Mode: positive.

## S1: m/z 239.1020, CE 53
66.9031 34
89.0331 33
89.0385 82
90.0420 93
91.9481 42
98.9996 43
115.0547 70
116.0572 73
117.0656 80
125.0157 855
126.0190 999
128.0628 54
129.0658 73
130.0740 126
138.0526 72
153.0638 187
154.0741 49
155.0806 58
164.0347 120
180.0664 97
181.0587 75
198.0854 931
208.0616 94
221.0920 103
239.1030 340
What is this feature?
Ion formula C13H17ClNO+; adduct and structure open. What was isolated is the M+1 isotope of that ion. Retention time: 762 s.

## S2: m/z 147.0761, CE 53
56.0500 187 C3H6N+ loss of C2H5NO3
64.9276 923
84.0447 999 C4H6NO+ loss of CH5NO2
91.9506 68
102.0555 53 C4H8NO2+ loss of CH3NO
123.9649 303
130.0505 267 C5H8NO3+ loss of NH3
What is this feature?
[M+H]+ of C5H10N2O3, probably Glutamine, NC(=O)CCC(N)C(=O)O. Likely class: Carboxylic acids and derivatives. Confidence 0.87. Retention time: 759 s.
Structure candidates for C5H10N2O3 [M+H]+, most likely first: Glutamine, NC(=O)CCC(N)C(=O)O, p=0.87 | none of these, p=0.13

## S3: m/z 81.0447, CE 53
53.9979 154
54.0343 999 C3H4N+ loss of HCN
72.2858 32
72.3832 31
73.3409 34
81.0449 396 C4H5N2+ (precursor)
Identity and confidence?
Likely formula C4H4N2 ([M+H]+, ion C4H5N2+). Confidence 0.88. Retention time: 761 s.
Structure candidates for C4H4N2 [M+H]+, most likely first: Pyrimidine, c1cncnc1, p=0.29 | Pyridazine, c1ccnnc1, p=0.07 | Pyrazine, c1cnccn1, p=0.07 | none of these, p=0.57

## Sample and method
Organism: Rattus norvegicus
Acquired on: Thermo Q Exactive Orbitrap
Preparation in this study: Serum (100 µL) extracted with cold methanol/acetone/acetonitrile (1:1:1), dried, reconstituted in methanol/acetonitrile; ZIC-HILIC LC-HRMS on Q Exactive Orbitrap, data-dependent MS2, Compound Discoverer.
Time: 3 weeks treatment
Material: serum
Health: control (group housed)
Treatment: vehicle (saline)
Sample: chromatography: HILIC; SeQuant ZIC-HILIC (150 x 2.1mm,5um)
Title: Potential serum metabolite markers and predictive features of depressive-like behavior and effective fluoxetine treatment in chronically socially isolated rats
